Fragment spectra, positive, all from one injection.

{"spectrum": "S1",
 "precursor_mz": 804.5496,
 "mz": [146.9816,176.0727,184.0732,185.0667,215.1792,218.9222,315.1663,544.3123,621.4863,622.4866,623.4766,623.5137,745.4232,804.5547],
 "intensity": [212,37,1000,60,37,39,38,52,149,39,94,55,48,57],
 "ann": ["","","C5H15NO4P+","","","","","","","","","","","C46H79NO8P+ precursor"]}
Likely formula C46H78NO8P ([M+H]+, ion C46H79NO8P+). Class: Glycerophospholipids. Retention time: 7.4 min.

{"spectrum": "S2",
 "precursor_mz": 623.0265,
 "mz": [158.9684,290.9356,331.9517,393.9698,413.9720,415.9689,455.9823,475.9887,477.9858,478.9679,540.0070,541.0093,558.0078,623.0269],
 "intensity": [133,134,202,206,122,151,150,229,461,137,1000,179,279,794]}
Reads as inorganic or metal-containing ion. A better scan would help confirm this. Retention time: 9.1 min.

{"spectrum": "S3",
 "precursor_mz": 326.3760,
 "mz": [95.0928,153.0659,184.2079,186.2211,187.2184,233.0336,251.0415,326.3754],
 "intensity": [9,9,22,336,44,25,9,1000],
 "ann": ["","","","C12H28N+","","","","C22H48N+ precursor"]}
[M]+ of C22H48N; a weak lead is Didecyl-dimethylammonium, CCCCCCCCCC[N+](C)(C)CCCCCCCCCC or something close to it. Class: Organonitrogen compounds. A better scan would help confirm this. Retention time: 6.6 min.
Chance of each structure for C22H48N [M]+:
  Didecyl-dimethylammonium, CCCCCCCCCC[N+](C)(C)CCCCCCCCCC, p=0.58
  not listed, p=0.42

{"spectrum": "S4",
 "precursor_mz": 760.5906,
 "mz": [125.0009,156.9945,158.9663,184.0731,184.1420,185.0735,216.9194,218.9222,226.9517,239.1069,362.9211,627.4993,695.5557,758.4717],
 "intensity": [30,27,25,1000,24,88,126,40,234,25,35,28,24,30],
 "ann": ["","","","C5H15NO4P+","","","","","","","","","",""]}
Likely formula C42H82NO8P ([M+H]+, ion C42H83NO8P+). Class: Glycerophospholipids. A better scan would help confirm this. Retention time: 9.4 min.

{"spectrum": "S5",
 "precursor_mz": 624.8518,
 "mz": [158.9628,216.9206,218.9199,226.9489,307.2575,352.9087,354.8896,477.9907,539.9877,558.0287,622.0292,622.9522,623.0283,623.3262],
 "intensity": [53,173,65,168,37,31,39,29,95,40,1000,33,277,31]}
Reads as inorganic or metal-containing ion. A better scan would help confirm this. Retention time: 9.6 min.

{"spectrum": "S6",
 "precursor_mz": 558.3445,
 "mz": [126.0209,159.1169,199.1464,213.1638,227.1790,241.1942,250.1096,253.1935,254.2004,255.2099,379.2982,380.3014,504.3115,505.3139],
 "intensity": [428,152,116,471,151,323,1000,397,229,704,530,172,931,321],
 "ann": ["C2H8NO3S+","C12H15+","C15H19+","C16H21+","C17H23+","C18H25+","C10H20NO4S+","C19H25+","","C19H27+","C27H39O+","","C29H46NO4S+",""]}
[M+H]+ of C29H51NO7S; a weak lead is CC(CCCC(C)C1CCC2C3C(O)CC4CC(O)CCC4(C)C3CC(O)C12C)C(=O)NCCS(=O)(=O)O or something close to it. Class: Steroids and steroid derivatives. Retention time: 4.9 min.
Chance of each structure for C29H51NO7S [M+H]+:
  CC(CCCC(C)C1CCC2C3C(O)CC4CC(O)CCC4(C)C3CC(O)C12C)C(=O)NCCS(=O)(=O)O, p=0.27
  CC(CCCC(C)C1C(O)CC2C3C(O)CC4CC(O)CCC4(C)C3CCC21C)C(=O)NCCS(=O)(=O)O (in silico), p=0.06
  CC(CCCC(C)C1CCC2C3C(O)CC4CC(O)CC(O)C4(C)C3CCC12C)C(=O)NCCS(=O)(=O)O, p=0.05
  not listed, p=0.62

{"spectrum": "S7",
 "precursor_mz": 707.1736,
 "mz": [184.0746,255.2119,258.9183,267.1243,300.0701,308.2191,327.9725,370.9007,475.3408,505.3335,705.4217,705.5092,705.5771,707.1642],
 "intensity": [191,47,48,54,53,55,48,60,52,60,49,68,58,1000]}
Reads as siloxane background ion. A better scan would help confirm this. Retention time: 8.7 min.

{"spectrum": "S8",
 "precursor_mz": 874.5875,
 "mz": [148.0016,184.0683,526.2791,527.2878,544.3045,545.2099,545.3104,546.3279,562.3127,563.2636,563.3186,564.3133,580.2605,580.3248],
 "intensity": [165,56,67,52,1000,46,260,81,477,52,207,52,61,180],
 "ann": ["","","","","C31H46NO5S+","","","C31H48NO5S+","","C30H43O8S+","","C30H46NO9+","C29H42NO9S+","C31H50NO7S+"]}
[M+H]+ of C50H83NO9S; a weak lead is CC(CCC(=O)OC1CCC2(C)C(C1)CC(O)C1C2CCC2(C)C(C(C)CCC(=O)NCCS(=O)(=O)O)CCC12)C1CCC2C3C(O)CC4CC(O)CCC4(C)C3CCC12C or something close to it. Class: Steroids and steroid derivatives. A better scan would help confirm this. Retention time: 8.4 min.
Chance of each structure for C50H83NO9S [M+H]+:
  CC(CCC(=O)OC1CCC2(C)C(CCC3C2CC(O)C2(C)C(C(C)CCC(=O)NCCS(=O)(=O)O)CCC32)C1)C1CCC2C3C(O)CC4CC(O)CCC4(C)C3CCC12C, p=0.17
  CC(CCC(=O)OC1CCC2(C)C(C1)CC(O)C1C2CCC2(C)C(C(C)CCC(=O)NCCS(=O)(=O)O)CCC12)C1CCC2C3C(O)CC4CC(O)CCC4(C)C3CCC12C, p=0.13
  CC(CCC(=O)OC1CCC2(C)C(CCC3C2CC(O)C2(C)C(C(C)CCC(=O)NCCS(=O)(=O)O)CCC32)C1)C1CCC2C3CCC4CC(O)CCC4(C)C3CC(O)C12C (in silico), p=0.03
  not listed, p=0.67

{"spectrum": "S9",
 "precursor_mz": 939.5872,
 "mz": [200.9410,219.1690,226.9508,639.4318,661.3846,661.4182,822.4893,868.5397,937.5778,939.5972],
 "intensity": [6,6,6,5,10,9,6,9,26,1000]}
Ion formula probably C51H88O13P+. A better scan would help confirm this. Retention time: 8.7 min.

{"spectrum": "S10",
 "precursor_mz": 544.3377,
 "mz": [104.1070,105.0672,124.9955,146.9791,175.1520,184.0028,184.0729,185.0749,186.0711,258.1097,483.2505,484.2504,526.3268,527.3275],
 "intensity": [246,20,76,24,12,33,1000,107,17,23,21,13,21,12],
 "ann": ["C5H14NO+","","","","","","C5H15NO4P+","","","","","","",""]}
Probably LPC 20:4, C28H50NO7P, as [M+H]+. Retention time: 5.8 min.

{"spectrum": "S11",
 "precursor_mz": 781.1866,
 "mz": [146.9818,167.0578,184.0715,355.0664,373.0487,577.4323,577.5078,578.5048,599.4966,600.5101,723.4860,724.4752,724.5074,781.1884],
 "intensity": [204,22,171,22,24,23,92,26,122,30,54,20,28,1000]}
Reads as siloxane background ion. A better scan would help confirm this. Retention time: 9.0 min.

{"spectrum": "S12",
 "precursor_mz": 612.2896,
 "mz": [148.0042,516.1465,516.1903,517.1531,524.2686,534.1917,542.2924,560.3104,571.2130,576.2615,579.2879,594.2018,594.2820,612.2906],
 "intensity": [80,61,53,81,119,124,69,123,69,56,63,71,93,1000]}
Ion formula probably C29H51KNO8S+. Another ion of the same compound would help confirm this. Retention time: 4.5 min.

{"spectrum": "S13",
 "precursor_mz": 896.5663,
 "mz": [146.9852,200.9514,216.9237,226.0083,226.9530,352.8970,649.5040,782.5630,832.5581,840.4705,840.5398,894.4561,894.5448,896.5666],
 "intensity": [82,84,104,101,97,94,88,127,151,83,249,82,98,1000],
 "ann": ["","","","","","","","","C49H79NNaO6S+","","","","","C50H83NNaO9S+ precursor"]}
[M+Na]+ of C50H83NO9S; a weak lead is CC(CCC(=O)OC1CCC2(C)C(C1)CC(O)C1C2CCC2(C)C(C(C)CCC(=O)NCCS(=O)(=O)O)CCC12)C1CCC2C3C(O)CC4CC(O)CCC4(C)C3CCC12C or something close to it. Class: Steroids and steroid derivatives. Another ion of the same compound would help confirm this. Retention time: 8.4 min.

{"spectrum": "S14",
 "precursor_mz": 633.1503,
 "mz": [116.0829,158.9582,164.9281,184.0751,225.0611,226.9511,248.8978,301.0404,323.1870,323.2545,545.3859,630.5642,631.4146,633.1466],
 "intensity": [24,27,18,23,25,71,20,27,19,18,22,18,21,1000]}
Reads as siloxane background ion. A better scan would help confirm this. Retention time: 8.2 min.

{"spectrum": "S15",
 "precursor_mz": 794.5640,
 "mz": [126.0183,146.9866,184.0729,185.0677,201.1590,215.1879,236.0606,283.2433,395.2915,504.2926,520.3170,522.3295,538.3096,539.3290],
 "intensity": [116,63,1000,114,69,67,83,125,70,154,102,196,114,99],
 "ann": ["C5H4NO3+","","C5H15NO4P+","","","","","C21H31+","","","C29H47NO5P+","","",""]}
Likely formula C45H82NO9P ([M+H-H2O]+, ion C45H81NO8P+). Retention time: 7.8 min.

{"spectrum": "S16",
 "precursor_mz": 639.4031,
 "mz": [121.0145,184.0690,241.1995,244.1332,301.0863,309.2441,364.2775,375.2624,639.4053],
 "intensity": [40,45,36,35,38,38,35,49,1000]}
Ion formula probably C33H60NaO10+. A better scan would help confirm this. Retention time: 6.5 min.

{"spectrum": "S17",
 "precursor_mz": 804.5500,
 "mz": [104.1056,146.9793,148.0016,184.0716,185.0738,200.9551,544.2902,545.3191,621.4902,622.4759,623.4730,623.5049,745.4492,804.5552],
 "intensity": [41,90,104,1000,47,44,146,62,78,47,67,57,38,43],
 "ann": ["C5H14NO+","","","C5H15NO4P+","","","","C28H50O8P+","","","","","","C46H79NO8P+ precursor"]}
Likely formula C46H78NO8P ([M+H]+, ion C46H79NO8P+). Class: Glycerophospholipids. Retention time: 8.0 min.

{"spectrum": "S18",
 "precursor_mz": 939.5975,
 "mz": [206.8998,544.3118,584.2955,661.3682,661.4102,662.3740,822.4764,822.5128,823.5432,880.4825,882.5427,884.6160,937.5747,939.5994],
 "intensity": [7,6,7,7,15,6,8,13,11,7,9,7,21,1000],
 "ann": ["","","","C33H58O11P+","","","","","C46H80O10P+","","","","","C51H88O13P+ precursor"]}
Ion formula probably C51H88O13P+. A better scan would help confirm this. Retention time: 8.7 min.

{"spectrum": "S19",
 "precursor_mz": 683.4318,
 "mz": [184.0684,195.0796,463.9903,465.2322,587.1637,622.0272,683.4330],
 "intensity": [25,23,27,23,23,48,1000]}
Ion formula probably C35H64NaO11+. Another ion of the same compound would help confirm this. Retention time: 6.5 min.

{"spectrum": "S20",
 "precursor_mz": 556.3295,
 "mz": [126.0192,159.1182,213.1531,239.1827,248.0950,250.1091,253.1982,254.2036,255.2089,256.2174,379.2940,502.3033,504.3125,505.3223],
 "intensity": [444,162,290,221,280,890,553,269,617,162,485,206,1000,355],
 "ann": ["C5H4NO3+","","","C15H27S+","C10H18NO4S+","","C16H29S+","","C19H27+","","","","",""]}
Composition C29H50NO7S+; not identified further. Class: Steroids and steroid derivatives. Retention time: 4.8 min.

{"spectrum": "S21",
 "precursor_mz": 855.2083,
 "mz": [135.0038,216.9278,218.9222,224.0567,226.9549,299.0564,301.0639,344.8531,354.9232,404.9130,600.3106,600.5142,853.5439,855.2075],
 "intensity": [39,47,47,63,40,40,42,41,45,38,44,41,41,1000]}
Ion formula probably C42H40NaO18+. A better scan would help confirm this. Retention time: 9.4 min.

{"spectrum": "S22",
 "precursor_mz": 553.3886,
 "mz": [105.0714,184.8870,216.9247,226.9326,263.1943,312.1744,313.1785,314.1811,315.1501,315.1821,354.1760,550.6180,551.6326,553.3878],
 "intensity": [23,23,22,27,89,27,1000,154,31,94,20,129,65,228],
 "ann": ["","","","","","","C15H30NaO3S+","","","","","","","C30H58NaO5S+ precursor"]}
Ion formula probably C30H58NaO5S+. Retention time: 8.9 min.
Chance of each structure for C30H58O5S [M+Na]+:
  Didodecyl 3,3'-sulphinylbispropionate, CCCCCCCCCCCCOC(=O)CC[S+]([O-])CCC(=O)OCCCCCCCCCCCC, p=0.37
  not listed, p=0.63

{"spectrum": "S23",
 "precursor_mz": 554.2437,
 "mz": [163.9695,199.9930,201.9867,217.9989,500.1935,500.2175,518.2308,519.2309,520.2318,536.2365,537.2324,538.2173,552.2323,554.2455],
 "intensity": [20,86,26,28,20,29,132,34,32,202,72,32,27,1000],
 "ann": ["","","","","","C29H30N3O5+","C29H32N3O6+","","","C29H34N3O7+","","C28H32N3O8+","","C29H36N3O8+ precursor"]}
Ion formula probably C29H36N3O8+. A better scan would help confirm this. Retention time: 4.4 min.

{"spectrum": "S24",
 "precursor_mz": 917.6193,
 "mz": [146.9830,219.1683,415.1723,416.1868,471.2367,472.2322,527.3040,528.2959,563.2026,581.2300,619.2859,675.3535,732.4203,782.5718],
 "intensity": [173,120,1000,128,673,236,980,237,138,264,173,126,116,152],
 "ann": ["","","","","C27H35O7+","","C31H43O7+","","","","C36H43O9+","C40H51O9+","",""]}
Tentatively CC(C)(C)c1cc(CCC(=O)OCC(CO)(COC(=O)CCc2cc(C(C)(C)C)c(O)c(C(C)(C)C)c2)COC(=O)CCc2cc(C(C)(C)C)c(O)c(C(C)(C)C)c2)cc(C(C)(C)C)c1O (C56H84O10, [M+H]+). A better scan would help confirm this. Retention time: 8.7 min.
Chance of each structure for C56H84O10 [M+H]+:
  CC(C)(C)c1cc(CCC(=O)OCC(CO)(COC(=O)CCc2cc(C(C)(C)C)c(O)c(C(C)(C)C)c2)COC(=O)CCc2cc(C(C)(C)C)c(O)c(C(C)(C)C)c2)cc(C(C)(C)C)c1O, p=0.67
  not listed, p=0.33

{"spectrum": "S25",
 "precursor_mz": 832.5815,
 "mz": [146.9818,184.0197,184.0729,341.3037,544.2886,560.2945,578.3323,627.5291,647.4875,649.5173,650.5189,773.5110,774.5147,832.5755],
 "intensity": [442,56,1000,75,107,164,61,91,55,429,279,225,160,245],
 "ann": ["C2H5NaO4P+","C5H7NNaO5+","","C21H41O3+","","","","","","","","C43H75NaO8P+","","C46H84NNaO8P+ precursor"]}
Ion formula probably C46H84NNaO8P+. Class: Glycerophospholipids. Retention time: 8.3 min.

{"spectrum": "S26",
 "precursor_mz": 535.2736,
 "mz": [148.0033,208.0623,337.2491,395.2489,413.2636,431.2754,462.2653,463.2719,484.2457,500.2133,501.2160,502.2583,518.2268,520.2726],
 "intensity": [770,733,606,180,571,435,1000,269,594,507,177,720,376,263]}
Ion formula probably C27H44NaO7S+. Another ion of the same compound would help confirm this. Retention time: 4.3 min.

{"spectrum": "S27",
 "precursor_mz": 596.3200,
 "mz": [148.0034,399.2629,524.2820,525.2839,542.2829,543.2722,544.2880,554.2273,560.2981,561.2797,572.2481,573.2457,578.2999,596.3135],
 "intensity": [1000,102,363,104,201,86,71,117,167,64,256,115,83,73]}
Ion formula probably C29H51NNaO8S+. Class: Steroids and steroid derivatives. Retention time: 4.5 min.
Chance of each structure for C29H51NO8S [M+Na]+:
  CC(CCC(O)C(C)C(=O)NCCS(=O)(=O)O)C1CCC2C3C(O)CC4CC(O)CCC4(C)C3CC(O)C12C, p=0.15
  not listed, p=0.85

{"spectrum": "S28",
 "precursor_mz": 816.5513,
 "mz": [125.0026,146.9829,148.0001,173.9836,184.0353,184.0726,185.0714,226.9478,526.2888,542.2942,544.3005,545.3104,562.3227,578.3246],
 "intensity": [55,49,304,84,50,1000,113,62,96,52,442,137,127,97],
 "ann": ["","C4H4O4P+","","","C4H11NO5P+","C5H15NO4P+","","","C27H45NO7P+","","C27H47NO8P+","","","C31H49NO7P+"]}
Ion formula probably C47H79NO8P+. Retention time: 7.9 min.

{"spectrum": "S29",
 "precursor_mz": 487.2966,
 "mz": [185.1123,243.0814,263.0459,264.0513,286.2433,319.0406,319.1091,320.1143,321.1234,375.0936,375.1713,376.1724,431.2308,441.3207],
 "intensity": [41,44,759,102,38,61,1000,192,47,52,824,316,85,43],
 "ann": ["","C18H11O+","C13H12O4P+","","","","C17H20O4P+","","C17H22O4P+","","C21H28O4P+","","C25H36O4P+",""]}
Tentatively CC(C)(C)c1cc2c(c(C(C)(C)C)c1)OP(=O)(O)Oc1c(cc(C(C)(C)C)cc1C(C)(C)C)C2 (C29H43O4P, [M+H]+). Class: Organic phosphoric acids and derivatives. Retention time: 7.1 min.
Chance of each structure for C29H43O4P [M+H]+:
  CC(C)(C)c1cc2c(c(C(C)(C)C)c1)OP(=O)(O)Oc1c(cc(C(C)(C)C)cc1C(C)(C)C)C2, p=0.57
  not listed, p=0.43

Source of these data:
Source given for the study: animalia
Acquired on: maXis
Preparation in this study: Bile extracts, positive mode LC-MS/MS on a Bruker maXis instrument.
Method: positive mode LC-MS/MS, maXis
Material: bile
Project: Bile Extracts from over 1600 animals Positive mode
